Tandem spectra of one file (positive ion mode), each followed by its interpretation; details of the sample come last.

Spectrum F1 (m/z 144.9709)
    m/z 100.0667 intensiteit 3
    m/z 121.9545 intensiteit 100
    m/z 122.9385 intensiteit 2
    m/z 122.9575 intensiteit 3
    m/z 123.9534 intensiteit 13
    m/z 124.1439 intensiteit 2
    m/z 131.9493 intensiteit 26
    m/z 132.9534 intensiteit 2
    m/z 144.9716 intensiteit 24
Reads as inorganic or metal-containing ion. (p = 0.80). Retention 9.5 min.

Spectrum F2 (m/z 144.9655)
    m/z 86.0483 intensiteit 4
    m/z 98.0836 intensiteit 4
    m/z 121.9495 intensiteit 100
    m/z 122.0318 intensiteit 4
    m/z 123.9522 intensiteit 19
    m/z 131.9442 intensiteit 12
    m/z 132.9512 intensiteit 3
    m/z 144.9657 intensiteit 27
Reads as inorganic or metal-containing ion. (p = 0.80). Retention 9.0 min.

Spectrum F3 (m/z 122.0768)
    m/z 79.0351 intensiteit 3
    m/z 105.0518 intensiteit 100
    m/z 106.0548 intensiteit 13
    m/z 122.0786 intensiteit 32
Tentative composition C5H10F2N+. A better scan would help confirm this. (p = 0.59). Retention 8.5 min.
Peak assignments: 122.0786 C5H10F2N+ precursor; 105.0518 C5H7F2+

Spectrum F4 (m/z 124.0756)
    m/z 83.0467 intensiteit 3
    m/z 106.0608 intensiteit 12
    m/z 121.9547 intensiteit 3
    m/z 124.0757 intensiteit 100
The ion is C7H10NO+. Retention 9.6 min.

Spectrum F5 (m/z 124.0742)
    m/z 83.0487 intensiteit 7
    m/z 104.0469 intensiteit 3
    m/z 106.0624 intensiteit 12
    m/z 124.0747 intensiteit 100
Tentative composition C7H10NO+. Retention 9.4 min.

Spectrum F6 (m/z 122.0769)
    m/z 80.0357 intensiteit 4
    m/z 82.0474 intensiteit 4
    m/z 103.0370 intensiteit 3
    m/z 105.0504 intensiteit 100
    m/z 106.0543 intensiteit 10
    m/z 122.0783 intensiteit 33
Tentative composition C5H10F2N+. A better scan would help confirm this. (p = 0.54). Retention 8.5 min.
Peak assignments: 122.0783 C5H10F2N+ precursor; 105.0504 C5H7F2+

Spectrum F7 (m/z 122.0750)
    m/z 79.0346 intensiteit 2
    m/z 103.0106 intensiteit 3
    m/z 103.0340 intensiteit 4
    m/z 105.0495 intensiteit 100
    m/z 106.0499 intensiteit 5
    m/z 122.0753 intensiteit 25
Tentative composition C3H12N3S+. A better scan would help confirm this. Retention 8.3 min.

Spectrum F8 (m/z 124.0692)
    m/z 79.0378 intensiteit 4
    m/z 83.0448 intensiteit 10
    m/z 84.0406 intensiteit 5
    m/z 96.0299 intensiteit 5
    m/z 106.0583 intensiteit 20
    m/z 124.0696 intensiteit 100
Mass differences fit H2O to 106.0583. By mass alone: 79.0378 C2H7O3+. No confident formula. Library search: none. Retention 8.8 min.

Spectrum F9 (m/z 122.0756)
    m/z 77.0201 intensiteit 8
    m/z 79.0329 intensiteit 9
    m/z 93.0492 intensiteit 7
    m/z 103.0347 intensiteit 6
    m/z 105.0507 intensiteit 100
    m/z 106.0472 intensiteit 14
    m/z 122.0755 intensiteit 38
Tentative composition C3H12N3S+. A better scan would help confirm this. Retention 8.4 min.

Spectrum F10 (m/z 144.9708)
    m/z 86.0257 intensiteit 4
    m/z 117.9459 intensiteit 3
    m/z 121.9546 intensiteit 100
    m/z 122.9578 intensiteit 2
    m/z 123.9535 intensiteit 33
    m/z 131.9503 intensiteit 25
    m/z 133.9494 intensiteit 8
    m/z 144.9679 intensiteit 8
Reads as inorganic or metal-containing ion. (p = 0.80). Retention 9.6 min.

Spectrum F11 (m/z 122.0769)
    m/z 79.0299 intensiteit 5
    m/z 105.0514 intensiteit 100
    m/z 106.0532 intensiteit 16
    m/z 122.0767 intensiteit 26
Tentative composition C5H10F2N+. A better scan would help confirm this. (p = 0.61). Retention 8.5 min.
Peak assignments: 122.0767 C5H10F2N+ precursor; 105.0514 C5H7F2+

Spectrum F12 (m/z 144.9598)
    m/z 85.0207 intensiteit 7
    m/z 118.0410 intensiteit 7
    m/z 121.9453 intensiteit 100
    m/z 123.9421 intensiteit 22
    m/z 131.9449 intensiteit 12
Reads as inorganic or metal-containing ion. (p = 0.80). Retention 8.4 min.

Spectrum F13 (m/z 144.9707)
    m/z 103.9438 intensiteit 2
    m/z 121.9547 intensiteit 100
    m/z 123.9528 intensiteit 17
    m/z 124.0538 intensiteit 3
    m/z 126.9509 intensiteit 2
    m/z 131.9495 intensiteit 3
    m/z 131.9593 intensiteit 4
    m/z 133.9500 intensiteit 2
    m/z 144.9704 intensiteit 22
Reads as inorganic or metal-containing ion. (p = 0.80). Retention 9.5 min.

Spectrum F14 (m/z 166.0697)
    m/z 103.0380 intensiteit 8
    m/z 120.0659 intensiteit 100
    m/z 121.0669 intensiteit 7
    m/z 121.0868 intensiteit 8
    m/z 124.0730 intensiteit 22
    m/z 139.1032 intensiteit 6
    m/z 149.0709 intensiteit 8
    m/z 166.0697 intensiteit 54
Tentative composition C5H12NO5+. A better scan would help confirm this. (p = 0.62). Retention 9.0 min.
Peak assignments: 166.0697 C5H12NO5+ precursor; 120.0659 C4H10NO3+; 103.0380 C4H7O3+

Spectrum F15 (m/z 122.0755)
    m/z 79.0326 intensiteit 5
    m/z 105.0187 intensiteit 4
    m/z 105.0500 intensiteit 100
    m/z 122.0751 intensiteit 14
Tentative composition C3H12N3S+. A better scan would help confirm this. Retention 8.3 min.

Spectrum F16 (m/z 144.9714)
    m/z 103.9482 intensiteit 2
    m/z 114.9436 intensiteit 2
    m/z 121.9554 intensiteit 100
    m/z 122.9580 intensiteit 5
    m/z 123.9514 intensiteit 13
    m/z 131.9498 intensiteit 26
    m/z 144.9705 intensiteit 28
Reads as inorganic or metal-containing ion. (p = 0.80). Retention 9.7 min.

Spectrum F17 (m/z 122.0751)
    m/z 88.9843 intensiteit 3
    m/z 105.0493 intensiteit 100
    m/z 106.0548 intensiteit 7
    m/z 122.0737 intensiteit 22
Tentative composition C3H12N3S+. A better scan would help confirm this. Retention 8.3 min.

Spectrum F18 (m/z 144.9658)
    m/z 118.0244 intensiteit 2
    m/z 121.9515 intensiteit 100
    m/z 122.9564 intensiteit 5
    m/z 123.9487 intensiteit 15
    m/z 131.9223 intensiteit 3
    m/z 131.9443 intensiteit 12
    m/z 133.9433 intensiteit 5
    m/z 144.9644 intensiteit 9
Reads as inorganic or metal-containing ion. (p = 0.80). Retention 9.0 min.

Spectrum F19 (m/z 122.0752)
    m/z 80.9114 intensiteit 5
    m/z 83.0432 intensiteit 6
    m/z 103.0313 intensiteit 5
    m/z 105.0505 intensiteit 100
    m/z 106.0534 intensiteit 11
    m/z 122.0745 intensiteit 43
Tentative composition C3H12N3S+. A better scan would help confirm this. Retention 8.3 min.

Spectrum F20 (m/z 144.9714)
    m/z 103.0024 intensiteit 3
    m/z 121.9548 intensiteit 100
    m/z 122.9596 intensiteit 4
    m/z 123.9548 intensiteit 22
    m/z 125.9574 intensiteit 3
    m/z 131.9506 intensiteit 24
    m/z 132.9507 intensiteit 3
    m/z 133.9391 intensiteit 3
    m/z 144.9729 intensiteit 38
Reads as inorganic or metal-containing ion. (p = 0.80). Retention 9.7 min.

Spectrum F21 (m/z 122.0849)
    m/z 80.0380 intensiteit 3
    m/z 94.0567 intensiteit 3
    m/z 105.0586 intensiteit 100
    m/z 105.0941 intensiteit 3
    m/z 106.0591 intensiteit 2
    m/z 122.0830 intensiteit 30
Tentative composition C3H13N3P+. A better scan would help confirm this. Retention 9.5 min.

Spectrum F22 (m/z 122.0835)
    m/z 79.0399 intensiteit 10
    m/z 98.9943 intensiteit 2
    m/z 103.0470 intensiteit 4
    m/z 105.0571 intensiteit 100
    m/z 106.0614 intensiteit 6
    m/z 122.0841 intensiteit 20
Tentative composition C3H13N3P+. (p = 0.54). Retention 9.4 min.
Peak assignments: 122.0841 C3H13N3P+ precursor; 105.0571 C3H10N2P+

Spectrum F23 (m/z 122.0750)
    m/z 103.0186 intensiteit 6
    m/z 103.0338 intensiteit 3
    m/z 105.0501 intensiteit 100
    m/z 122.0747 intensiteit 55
Tentative composition C3H12N3S+. A better scan would help confirm this. Retention 8.3 min.

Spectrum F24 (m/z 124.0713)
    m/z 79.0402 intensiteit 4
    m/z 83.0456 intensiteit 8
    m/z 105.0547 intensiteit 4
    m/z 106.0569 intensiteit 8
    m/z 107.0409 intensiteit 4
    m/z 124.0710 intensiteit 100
Tentative composition C2H10N3O3+. Retention 9.0 min.

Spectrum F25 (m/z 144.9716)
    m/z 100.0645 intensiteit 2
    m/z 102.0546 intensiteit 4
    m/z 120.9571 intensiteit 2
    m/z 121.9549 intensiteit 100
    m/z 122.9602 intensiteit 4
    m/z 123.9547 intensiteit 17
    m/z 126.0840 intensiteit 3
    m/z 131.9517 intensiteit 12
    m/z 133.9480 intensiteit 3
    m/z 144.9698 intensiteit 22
Reads as inorganic or metal-containing ion. (p = 0.80). Retention 9.7 min.

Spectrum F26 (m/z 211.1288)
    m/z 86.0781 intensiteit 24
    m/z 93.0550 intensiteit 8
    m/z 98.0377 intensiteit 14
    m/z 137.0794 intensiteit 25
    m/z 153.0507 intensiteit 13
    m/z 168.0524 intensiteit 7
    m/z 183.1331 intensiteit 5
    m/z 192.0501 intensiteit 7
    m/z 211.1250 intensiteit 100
Mass differences fit CO to 183.1331. By mass alone: 93.0550 C3H9O3+. No confident formula. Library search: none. Retention 9.3 min.

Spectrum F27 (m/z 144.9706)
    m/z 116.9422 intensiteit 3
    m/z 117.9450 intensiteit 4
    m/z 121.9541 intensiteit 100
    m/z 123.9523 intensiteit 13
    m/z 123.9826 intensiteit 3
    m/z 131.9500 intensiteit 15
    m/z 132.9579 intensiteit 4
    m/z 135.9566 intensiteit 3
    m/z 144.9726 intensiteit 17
Reads as inorganic or metal-containing ion. (p = 0.80). Retention 9.5 min.

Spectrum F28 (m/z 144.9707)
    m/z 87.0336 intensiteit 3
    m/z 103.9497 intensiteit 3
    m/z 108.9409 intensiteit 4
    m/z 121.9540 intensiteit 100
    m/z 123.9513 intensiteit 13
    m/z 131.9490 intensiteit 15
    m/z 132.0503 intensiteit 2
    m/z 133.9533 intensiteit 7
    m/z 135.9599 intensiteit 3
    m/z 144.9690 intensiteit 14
Reads as inorganic or metal-containing ion. (p = 0.80). Retention 9.6 min.

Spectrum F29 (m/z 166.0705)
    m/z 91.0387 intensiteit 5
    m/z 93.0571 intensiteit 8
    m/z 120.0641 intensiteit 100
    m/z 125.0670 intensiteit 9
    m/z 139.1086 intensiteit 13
C5H12NO5+; most likely C5H11NO5 as [M+H]+. No structure assigned. (p = 0.71). Retention 9.1 min.
Peak assignments: 120.0641 C4H10NO3+; 91.0387 C3H7O3+

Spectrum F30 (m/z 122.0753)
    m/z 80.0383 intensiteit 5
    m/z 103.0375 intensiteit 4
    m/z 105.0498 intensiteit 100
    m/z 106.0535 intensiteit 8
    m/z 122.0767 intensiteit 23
The ion is C3H12N3S+. A better scan would help confirm this. Retention 8.3 min.

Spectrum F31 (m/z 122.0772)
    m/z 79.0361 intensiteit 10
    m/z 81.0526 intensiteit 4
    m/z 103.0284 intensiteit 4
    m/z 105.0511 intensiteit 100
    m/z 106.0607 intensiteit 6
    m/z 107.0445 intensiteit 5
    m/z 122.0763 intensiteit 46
Tentative composition C5H10F2N+. A better scan would help confirm this. (p = 0.60). Retention 8.6 min.
Peak assignments: 122.0763 C5H10F2N+ precursor; 105.0511 C5H7F2+; 79.0361 C3H5F2+

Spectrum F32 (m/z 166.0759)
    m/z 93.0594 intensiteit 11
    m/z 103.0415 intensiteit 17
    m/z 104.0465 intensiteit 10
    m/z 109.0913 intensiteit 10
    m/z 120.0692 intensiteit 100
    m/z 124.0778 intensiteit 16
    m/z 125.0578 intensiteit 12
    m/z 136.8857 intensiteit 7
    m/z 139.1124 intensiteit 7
Mass differences fit CH2O2 to 120.0692. No confident formula. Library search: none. Retention 9.6 min.

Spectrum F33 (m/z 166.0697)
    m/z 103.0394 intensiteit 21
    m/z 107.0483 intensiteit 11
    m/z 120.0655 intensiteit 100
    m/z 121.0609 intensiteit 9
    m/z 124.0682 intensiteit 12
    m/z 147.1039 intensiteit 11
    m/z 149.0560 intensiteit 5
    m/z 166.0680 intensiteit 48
Tentative composition C5H12NO5+. A better scan would help confirm this. (p = 0.66). Retention 9.0 min.
Peak assignments: 120.0655 C4H10NO3+; 103.0394 C4H7O3+

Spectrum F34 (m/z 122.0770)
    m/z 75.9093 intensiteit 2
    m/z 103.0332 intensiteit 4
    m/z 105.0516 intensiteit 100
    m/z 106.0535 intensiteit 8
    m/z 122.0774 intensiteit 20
Tentative composition C5H10F2N+. A better scan would help confirm this. (p = 0.52). Retention 8.5 min.
Peak assignments: 122.0774 C5H10F2N+ precursor; 105.0516 C5H7F2+

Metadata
Source given for the study: Homo sapiens
Mass spectrometer: maXis
Run details: method: C18 reverse phase, positive ESI, maXis Impact HD; setting: aerobic; strain: Escherichia coli MS 110-3; extract: SPE, 100% methanol elution; material: culture supernatant; medium: tryptic soy broth
Study: HMP cultures full set
Accession: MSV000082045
